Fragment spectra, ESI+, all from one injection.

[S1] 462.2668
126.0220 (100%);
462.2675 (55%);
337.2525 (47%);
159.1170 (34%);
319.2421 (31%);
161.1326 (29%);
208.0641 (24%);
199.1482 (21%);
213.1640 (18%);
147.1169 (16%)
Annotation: Tentative composition C26H40NO4S+. tR 234 s.
Peaks: 462.2675 precursor | 337.2525 C24H33O+ | 319.2421 C24H31+ | 213.1640 C16H21+ | 208.0641 C7H14NO4S+ | 199.1482 C15H19+ | 161.1326 C12H17+ | 159.1170 C12H15+ | 147.1169 C11H15+ | 126.0220 C2H8NO3S+

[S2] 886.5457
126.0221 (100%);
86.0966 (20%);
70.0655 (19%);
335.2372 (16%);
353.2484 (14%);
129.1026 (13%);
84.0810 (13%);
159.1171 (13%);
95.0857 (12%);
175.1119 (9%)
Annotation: Small ions: 159.1171 C12H15+, 95.0857 C7H11+, 86.0966 C5H12N+, 84.0810 C5H10N+, 70.0655 C4H8N+. tR 234 s.

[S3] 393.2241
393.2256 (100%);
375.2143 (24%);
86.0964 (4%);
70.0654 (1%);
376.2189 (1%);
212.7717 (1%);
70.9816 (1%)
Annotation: Candidate ion formulas, none certain: C17H33N2O8+ (score 0.49, explains 83%). Losses from the precursor: H2O to 375.2143. Small ions: 86.0964 C5H12N+, 70.0654 C4H8N+. tR 235 s.

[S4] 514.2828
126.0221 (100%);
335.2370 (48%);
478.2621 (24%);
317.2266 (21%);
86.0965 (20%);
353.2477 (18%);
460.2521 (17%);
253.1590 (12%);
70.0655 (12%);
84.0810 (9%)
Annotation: Tentatively 7-oxo-taurodeoxycholate, CC(CCC(=O)NCCS(=O)(=O)O)C1CCC2C3C(=O)CC4CC(O)CCC4(C)C3CC(O)C12C (C26H43NO7S, [M+H]+). Class: Steroids and steroid derivatives. tR 235 s.
Possible structures for C26H43NO7S [M+H]+ (probability): 7-oxo-taurodeoxycholate, CC(CCC(=O)NCCS(=O)(=O)O)C1CCC2C3C(=O)CC4CC(O)CCC4(C)C3CC(O)C12C 53% | not listed 47%
Peaks: 478.2621 C26H40NO5S+ | 460.2521 C26H38NO4S+ | 353.2477 C24H33O2+ | 335.2370 C24H31O+ | 317.2266 C24H29+ | 253.1590 C18H21O+ | 126.0221 C2H8NO3S+ | 86.0965 C5H12N+ | 84.0810 C5H10N+ | 70.0655 C4H8N+

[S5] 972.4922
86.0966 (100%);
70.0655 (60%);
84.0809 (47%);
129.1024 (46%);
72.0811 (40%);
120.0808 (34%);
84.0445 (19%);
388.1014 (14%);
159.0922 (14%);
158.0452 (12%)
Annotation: Ion C50H67N8O12+, likely [M+H]+ of C50H66N8O12; structure open. The selected precursor is its M+1 isotope peak. tR 235 s.

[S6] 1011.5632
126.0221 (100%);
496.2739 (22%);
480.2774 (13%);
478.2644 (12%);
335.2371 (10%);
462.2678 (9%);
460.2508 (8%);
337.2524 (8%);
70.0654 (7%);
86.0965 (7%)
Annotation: Small ions: 86.0965 C5H12N+, 70.0654 C4H8N+. tR 235 s.

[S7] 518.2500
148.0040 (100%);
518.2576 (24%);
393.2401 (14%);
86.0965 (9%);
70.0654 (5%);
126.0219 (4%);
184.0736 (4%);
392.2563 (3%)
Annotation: Small ions: 86.0965 C5H12N+, 70.0654 C4H8N+. tR 236 s.

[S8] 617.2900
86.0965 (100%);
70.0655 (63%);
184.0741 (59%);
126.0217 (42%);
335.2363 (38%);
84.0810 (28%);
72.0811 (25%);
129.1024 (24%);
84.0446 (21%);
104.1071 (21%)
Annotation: Small ions: 104.1071 C5H14NO+, 86.0965 C5H12N+, 84.0810 C5H10N+, 84.0446 C4H6NO+, 72.0811 C4H10N+, 70.0655 C4H8N+. tR 237 s.

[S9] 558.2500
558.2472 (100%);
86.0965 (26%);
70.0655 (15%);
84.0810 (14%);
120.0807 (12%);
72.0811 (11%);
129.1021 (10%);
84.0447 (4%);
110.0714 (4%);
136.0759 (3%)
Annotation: Candidate ion formulas, none certain: C21H40N3O14+ (score 0.37, explains 85%). Small ions: 136.0759 C8H10NO+, 120.0807 C8H10N+, 110.0714 C5H8N3+, 86.0965 C5H12N+, 84.0810 C5H10N+, 84.0447 C4H6NO+, 72.0811 C4H10N+, 70.0655 C4H8N+. tR 243 s.

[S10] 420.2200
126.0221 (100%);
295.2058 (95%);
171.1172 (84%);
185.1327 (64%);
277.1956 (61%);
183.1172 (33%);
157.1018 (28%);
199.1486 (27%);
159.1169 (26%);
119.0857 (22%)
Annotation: Candidate ion formulas, none certain: C23H34NO4S+ (score 0.83, explains 97%); C26H31ClN3+ (score 0.15, explains 97%). If right, neutral C23H33NO4S, [M+H]+. Assuming C23H34NO4S+: fragment formulas: 295.2058 C21H27O+, 277.1956 C21H25+, 199.1486 C15H19+, 185.1327 C14H17+, 183.1172 C14H15+, 171.1172 C13H15+, 159.1169 C12H15+, 157.1018 C12H13+, 126.0221 C2H8NO3S+, 119.0857 C9H11+. tR 249 s.

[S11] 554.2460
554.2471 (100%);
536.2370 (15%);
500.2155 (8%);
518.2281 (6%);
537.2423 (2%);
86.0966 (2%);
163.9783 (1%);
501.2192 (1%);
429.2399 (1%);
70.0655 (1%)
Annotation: Losses from the precursor: H2O to 536.2370, 3 H2O to 500.2155. Small ions: 86.0966 C5H12N+, 70.0655 C4H8N+. tR 251 s.

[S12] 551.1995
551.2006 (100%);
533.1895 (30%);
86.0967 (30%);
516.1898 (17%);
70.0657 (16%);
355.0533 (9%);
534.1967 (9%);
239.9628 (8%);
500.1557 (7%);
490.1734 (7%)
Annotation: Candidate ion formulas, none certain: C27H32N2NaO9+ (score 0.77, explains 85%). If right, neutral C27H32N2O9, [M+Na]+. Assuming C27H32N2NaO9+: main product ions: 533.1895 C27H30N2NaO8+, 355.0533 C15H12N2NaO7+, 86.0967 C5H12N+, 70.0657 C4H8N+. Losses from the precursor: H2O to 533.1895. tR 252 s.

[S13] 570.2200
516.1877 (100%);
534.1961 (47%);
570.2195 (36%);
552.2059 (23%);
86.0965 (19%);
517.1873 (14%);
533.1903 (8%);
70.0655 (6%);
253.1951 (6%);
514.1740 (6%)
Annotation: Losses from the precursor: 3 H2O to 516.1877. Small ions: 86.0965 C5H12N+, 70.0655 C4H8N+. tR 252 s.

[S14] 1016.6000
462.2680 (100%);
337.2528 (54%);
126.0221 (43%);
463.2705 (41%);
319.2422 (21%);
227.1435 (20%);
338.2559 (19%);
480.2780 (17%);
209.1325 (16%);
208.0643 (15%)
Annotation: No confident match or formula. tR 253 s.

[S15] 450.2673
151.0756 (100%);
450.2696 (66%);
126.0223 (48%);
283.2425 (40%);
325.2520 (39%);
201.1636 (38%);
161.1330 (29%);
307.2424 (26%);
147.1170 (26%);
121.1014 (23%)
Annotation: Composition C25H40NO4S+; not identified further. Class: Steroids and steroid derivatives. This scan alone may not settle the call. tR 254 s.
Peaks: 450.2696 precursor | 325.2520 C23H33O+ | 307.2424 C23H31+ | 283.2425 C21H31+ | 201.1636 C15H21+ | 161.1330 C12H17+ | 151.0756 C9H11O2+ | 147.1170 C11H15+ | 126.0223 C2H8NO3S+ | 121.1014 C9H13+

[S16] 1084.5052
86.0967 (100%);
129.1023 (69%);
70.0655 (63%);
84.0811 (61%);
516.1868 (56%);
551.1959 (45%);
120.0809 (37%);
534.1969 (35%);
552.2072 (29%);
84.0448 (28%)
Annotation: Small ions: 120.0809 C8H10N+, 86.0967 C5H12N+, 84.0811 C5H10N+, 84.0448 C4H6NO+, 70.0655 C4H8N+. tR 254 s.

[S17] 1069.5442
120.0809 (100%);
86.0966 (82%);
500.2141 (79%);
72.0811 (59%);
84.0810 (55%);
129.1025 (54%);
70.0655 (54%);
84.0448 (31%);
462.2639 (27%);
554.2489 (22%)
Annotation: Tentative composition C52H90KN2O14S2+. Another ion of the same compound would help confirm this. tR 256 s.
Peaks: 120.0809 C8H10N+ | 86.0966 C5H12N+ | 84.0810 C5H10N+ | 84.0448 C4H6NO+ | 72.0811 C4H10N+ | 70.0655 C4H8N+

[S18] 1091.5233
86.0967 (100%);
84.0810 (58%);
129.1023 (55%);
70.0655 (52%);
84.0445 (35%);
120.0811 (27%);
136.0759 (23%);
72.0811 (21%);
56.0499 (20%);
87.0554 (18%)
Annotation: Tentative composition C52H89KN2NaO14S2+. Another ion of the same compound would help confirm this. tR 258 s.
Peaks: 136.0759 C8H10NO+ | 120.0811 C8H10N+ | 87.0554 C3H7N2O+ | 86.0967 C5H12N+ | 84.0810 C5H10N+ | 84.0445 C4H6NO+ | 72.0811 C4H10N+ | 70.0655 C4H8N+ | 56.0499 C3H6N+

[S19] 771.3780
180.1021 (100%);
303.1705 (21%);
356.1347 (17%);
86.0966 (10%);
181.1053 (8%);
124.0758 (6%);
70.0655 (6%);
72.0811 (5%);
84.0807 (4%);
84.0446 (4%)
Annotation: Small ions: 124.0758 C7H10NO+, 86.0966 C5H12N+, 72.0811 C4H10N+, 70.0655 C4H8N+. tR 259 s.

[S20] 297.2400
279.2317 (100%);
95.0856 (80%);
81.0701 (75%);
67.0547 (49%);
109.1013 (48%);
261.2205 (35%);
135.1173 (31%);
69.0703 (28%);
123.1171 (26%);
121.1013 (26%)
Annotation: Small ions: 95.0856 C7H11+, 81.0701 C6H9+, 69.0703 C5H9+, 67.0547 C5H7+. tR 260 s.

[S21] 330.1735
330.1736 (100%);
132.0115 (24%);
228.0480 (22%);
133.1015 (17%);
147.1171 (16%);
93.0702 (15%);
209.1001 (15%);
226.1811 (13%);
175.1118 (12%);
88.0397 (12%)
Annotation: Tentative composition C16H28NO4S+. tR 260 s.
Possible structures for C16H27NO4S [M+H]+ (probability): COC(=O)CCCCCCC=CCCC1NC(C(=O)O)CS1 (in silico) 11% | not listed 89%
Peaks: 330.1736 precursor | 226.1811 C13H24NO2+ | 209.1001 C12H17OS+ | 175.1118 C12H15O+ | 147.1171 C11H15+ | 133.1015 C10H13+ | 132.0115 C4H6NO2S+ | 93.0702 C7H9+ | 88.0397 C3H6NO2+

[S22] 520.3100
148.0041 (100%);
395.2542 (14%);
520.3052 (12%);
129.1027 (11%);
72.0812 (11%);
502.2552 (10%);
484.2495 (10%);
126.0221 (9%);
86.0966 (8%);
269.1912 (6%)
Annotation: Small ions: 86.0966 C5H12N+, 72.0812 C4H10N+. tR 263 s.

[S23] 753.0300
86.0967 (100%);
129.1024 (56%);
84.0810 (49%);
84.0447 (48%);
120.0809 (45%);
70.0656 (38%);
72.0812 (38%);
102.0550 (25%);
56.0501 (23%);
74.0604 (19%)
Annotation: Small ions: 120.0809 C8H10N+, 102.0550 C4H8NO2+, 86.0967 C5H12N+, 84.0810 C5H10N+, 84.0447 C4H6NO+, 74.0604 C3H8NO+, 72.0812 C4H10N+, 70.0656 C4H8N+, 56.0501 C3H6N+. tR 264 s.

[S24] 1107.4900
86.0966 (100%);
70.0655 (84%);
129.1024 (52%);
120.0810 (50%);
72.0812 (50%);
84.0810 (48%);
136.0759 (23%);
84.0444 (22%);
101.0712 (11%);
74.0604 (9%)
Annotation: Small ions: 136.0759 C8H10NO+, 120.0810 C8H10N+, 101.0712 C4H9N2O+, 86.0966 C5H12N+, 84.0810 C5H10N+, 84.0444 C4H6NO+, 74.0604 C3H8NO+, 72.0812 C4H10N+, 70.0655 C4H8N+. tR 264 s.

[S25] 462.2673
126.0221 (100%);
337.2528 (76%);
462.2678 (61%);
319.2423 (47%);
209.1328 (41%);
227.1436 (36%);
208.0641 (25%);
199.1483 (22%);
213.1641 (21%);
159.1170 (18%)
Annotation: Tentative composition C26H40NO4S+. tR 265 s.
Peaks: 462.2678 precursor | 337.2528 C24H33O+ | 319.2423 C24H31+ | 227.1436 C16H19O+ | 213.1641 C16H21+ | 209.1328 C16H17+ | 208.0641 C7H14NO4S+ | 199.1483 C15H19+ | 159.1170 C12H15+ | 126.0221 C2H8NO3S+

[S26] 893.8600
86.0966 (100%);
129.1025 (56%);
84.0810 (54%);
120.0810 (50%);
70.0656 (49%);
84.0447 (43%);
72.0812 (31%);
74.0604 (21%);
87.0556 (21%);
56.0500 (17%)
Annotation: Small ions: 120.0810 C8H10N+, 87.0556 C3H7N2O+, 86.0966 C5H12N+, 84.0810 C5H10N+, 84.0447 C4H6NO+, 74.0604 C3H8NO+, 72.0812 C4H10N+, 70.0656 C4H8N+, 56.0500 C3H6N+. tR 265 s.

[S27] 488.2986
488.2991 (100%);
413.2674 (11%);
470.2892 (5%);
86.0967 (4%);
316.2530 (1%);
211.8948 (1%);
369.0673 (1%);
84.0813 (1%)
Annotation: Likely glycocholic acid, CC(CCC(=O)NCC(=O)O)C1CCC2C3C(O)CC4CC(O)CCC4(C)C3CC(O)C12C or a close isomer (C26H43NO6, [M+Na]+). Class: Steroids and steroid derivatives. tR 268 s.
Peaks: 488.2991 precursor | 470.2892 C26H41NNaO5+ | 413.2674 C24H38NaO4+ | 86.0967 C5H12N+ | 84.0813 C5H10N+

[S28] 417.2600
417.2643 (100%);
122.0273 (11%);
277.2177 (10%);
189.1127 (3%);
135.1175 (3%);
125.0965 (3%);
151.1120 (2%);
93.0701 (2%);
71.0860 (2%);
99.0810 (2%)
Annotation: Small ions: 151.1120 C10H15O+, 135.1175 C10H15+, 125.0965 C8H13O+, 99.0810 C6H11O+, 93.0701 C7H9+, 71.0860 C5H11+. tR 274 s.

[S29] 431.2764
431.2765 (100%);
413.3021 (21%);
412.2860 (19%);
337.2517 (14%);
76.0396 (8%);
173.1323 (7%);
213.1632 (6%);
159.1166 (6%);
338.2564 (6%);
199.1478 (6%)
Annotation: Small ions: 173.1323 C13H17+, 159.1166 C12H15+, 76.0396 C2H6NO2+. tR 274 s.

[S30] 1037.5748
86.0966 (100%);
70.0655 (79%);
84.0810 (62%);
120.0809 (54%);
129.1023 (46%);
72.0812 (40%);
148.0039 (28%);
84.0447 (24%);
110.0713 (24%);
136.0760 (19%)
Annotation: Small ions: 136.0760 C8H10NO+, 120.0809 C8H10N+, 110.0713 C5H8N3+, 86.0966 C5H12N+, 84.0810 C5H10N+, 84.0447 C4H6NO+, 72.0812 C4H10N+, 70.0655 C4H8N+. tR 276 s.

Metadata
Organism or sample type: Mus musculus
MS platform: Q Exactive
Preparation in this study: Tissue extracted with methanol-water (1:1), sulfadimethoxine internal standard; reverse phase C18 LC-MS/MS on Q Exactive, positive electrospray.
Extract: methanol-water (1:1)
Method: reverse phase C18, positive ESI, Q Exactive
Material: jejunum
Study: ABX 3D Mouse Plates 1-16
Tags: 3DMouse
Repository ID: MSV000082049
